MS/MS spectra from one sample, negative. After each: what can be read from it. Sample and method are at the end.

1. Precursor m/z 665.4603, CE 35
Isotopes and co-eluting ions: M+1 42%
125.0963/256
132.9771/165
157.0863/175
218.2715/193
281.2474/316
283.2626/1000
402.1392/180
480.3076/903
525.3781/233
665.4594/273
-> Ion formula probably C38H65O9-. Eluted at 2.8 min.
Peaks: 665.4594 = C38H65O9- precursor; 525.3781 = C30H53O7-; 283.2626 = C18H35O2-; 281.2474 = C18H33O2-; 157.0863 = C8H13O3-; 132.9771 = C3HO6-; 125.0963 = C8H13O-

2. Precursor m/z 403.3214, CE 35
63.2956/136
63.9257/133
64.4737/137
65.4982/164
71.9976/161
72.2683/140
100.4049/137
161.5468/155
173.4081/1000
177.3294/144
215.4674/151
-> Ion formula probably C26H43O3-. Another ion of the same compound would help confirm this. Some main peaks are unassigned, so the spectrum may be mixed. The spectrum may be mixed. Eluted at 2.8 min.

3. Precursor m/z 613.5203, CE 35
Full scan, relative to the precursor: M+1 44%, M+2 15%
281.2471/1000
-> Ion formula probably C40H69O4-. A better scan would help confirm this. Eluted at 2.9 min.
Peaks: 281.2471 = C18H33O2-

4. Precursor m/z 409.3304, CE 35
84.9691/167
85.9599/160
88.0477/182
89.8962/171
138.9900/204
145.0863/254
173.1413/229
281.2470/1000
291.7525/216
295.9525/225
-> Ion formula C25H45O4-; adduct and structure open. A better scan would help confirm this. Some main peaks are unassigned, so the spectrum may be mixed. Eluted at 2.8 min.

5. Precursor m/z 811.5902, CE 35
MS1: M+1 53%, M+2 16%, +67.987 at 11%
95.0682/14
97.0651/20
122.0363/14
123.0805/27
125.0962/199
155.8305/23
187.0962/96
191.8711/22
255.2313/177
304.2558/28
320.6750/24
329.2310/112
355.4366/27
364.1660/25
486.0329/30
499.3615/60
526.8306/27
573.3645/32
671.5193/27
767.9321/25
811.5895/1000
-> Ion C46H83O11-, likely [M-H]- of C46H84O11; structure open. Eluted at 2.9 min.
Peaks: 811.5895 = C46H83O11- precursor; 573.3645 = C30H53O10-; 499.3615 = C28H51O7-; 329.2310 = C18H33O5-; 255.2313 = C16H31O2-; 187.0962 = C9H15O4-; 125.0962 = C8H13O-; 123.0805 = C8H11O-; 97.0651 = C6H9O-

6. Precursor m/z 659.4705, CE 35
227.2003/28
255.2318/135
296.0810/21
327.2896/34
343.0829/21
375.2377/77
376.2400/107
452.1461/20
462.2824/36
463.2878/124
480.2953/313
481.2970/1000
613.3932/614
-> Ion formula probably C36H67O10-. The spectrum may be mixed. Eluted at 2.8 min.
Peaks: 481.2970 = C23H45O10-; 463.2878 = C23H43O9-; 375.2377 = C19H35O7-; 255.2318 = C16H31O2-

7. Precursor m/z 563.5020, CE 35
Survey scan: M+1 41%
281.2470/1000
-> Ion formula C36H67O4-; adduct and structure open. A better scan would help confirm this. Eluted at 2.9 min.
Peaks: 281.2470 = C18H33O2-

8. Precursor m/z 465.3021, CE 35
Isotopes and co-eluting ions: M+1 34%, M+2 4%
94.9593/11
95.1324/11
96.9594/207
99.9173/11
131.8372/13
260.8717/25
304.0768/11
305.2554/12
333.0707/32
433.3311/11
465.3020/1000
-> Tentatively cholesterol sulfate, CC(C)CCCC(C)C1CCC2C3CC=C4CC(OS(=O)(=O)O)CCC4(C)C3CCC12C or a related isomer (C27H46O4S, [M-H]-). Likely class: Steroids and steroid derivatives. Eluted at 2.8 min.
Peaks: 465.3020 = C27H45O4S- precursor; 433.3311 = C27H45O4- loss of S; 96.9594 = HO4S-
Chance of each structure for C27H46O4S [M-H]-: cholesterol sulfate, CC(C)CCCC(C)C1CCC2C3CC=C4CC(OS(=O)(=O)O)CCC4(C)C3CCC12C, p=0.47; not listed, p=0.53

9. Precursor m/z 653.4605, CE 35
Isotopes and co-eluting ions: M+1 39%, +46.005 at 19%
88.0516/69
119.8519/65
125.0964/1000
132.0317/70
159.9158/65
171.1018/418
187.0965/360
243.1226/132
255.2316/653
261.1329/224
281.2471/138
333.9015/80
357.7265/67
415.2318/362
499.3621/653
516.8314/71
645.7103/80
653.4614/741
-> Ion formula probably C37H65O9-. Eluted at 2.9 min.
Peaks: 653.4614 = C37H65O9- precursor; 499.3621 = C28H51O7-; 415.2318 = C21H35O8-; 281.2471 = C18H33O2-; 261.1329 = C12H21O6-; 255.2316 = C16H31O2-; 243.1226 = C12H19O5-; 187.0965 = C9H15O4-; 171.1018 = C9H15O3-; 125.0964 = C8H13O-

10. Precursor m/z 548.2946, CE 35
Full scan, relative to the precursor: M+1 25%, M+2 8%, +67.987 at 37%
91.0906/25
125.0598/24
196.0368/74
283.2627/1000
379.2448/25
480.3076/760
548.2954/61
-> A weak lead: LPE 18:0, C23H48NO7P, [M-H+HCOONa]-. Another ion of the same compound would help confirm this. Eluted at 2.9 min.
Peaks: 548.2954 = C24H48NNaO9P- precursor; 283.2627 = C18H35O2-

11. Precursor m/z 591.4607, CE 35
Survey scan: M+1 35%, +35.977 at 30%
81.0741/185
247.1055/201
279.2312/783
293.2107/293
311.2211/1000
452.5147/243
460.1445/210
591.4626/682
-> Ion formula probably C36H63O6-. Eluted at 2.8 min.
Peaks: 591.4626 = C36H63O6- precursor; 311.2211 = C18H31O4-; 293.2107 = C18H29O3-; 279.2312 = C18H31O2-

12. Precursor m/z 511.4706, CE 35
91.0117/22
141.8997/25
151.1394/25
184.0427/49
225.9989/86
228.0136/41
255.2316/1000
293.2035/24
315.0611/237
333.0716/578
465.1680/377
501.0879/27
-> Ion formula C32H63O4-; adduct and structure open. Some main peaks are unassigned, so the spectrum may be mixed. The spectrum may be mixed. Eluted at 2.8 min.

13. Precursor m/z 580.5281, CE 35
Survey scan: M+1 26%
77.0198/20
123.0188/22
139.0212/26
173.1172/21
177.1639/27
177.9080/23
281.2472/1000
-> Ion formula probably C36H70NO4-. Eluted at 2.9 min.
Peaks: 281.2472 = C18H33O2-

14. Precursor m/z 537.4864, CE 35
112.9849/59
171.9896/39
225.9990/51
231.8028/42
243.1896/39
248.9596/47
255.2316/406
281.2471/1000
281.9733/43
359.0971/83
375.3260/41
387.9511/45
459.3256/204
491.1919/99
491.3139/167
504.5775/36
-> Ion formula C34H65O4-; adduct and structure open. Likely class: Fatty Acyls. A better scan would help confirm this. The spectrum may be mixed. Eluted at 2.9 min.
Peaks: 281.2471 = C18H33O2-; 255.2316 = C16H31O2-

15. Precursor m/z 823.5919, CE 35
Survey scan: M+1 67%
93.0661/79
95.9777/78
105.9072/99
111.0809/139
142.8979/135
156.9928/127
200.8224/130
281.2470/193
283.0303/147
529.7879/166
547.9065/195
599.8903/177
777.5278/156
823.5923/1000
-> Ion formula probably C47H83O11-. A better scan would help confirm this. Eluted at 2.8 min.

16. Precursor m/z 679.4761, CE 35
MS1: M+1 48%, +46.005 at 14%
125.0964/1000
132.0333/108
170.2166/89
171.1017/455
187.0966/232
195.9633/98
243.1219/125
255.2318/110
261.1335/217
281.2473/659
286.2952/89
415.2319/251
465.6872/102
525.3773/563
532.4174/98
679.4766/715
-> Ion formula probably C39H67O9-. Eluted at 2.9 min.
Peaks: 679.4766 = C39H67O9- precursor; 525.3773 = C30H53O7-; 415.2319 = C21H35O8-; 281.2473 = C18H33O2-; 261.1335 = C12H21O6-; 255.2318 = C16H31O2-; 243.1219 = C12H19O5-; 187.0966 = C9H15O4-; 171.1017 = C9H15O3-; 125.0964 = C8H13O-

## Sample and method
Organism or sample type: Homo sapiens
Acquired on: Obitrap ID-X Tribrid
Material: tibial bone
Method: HILIC, negative ESI, metabolomics
Clinical group: deceased body donor
Decomposition stage: Fresh
Time: 2-10 days (fresh, pre-placement)
Dataset: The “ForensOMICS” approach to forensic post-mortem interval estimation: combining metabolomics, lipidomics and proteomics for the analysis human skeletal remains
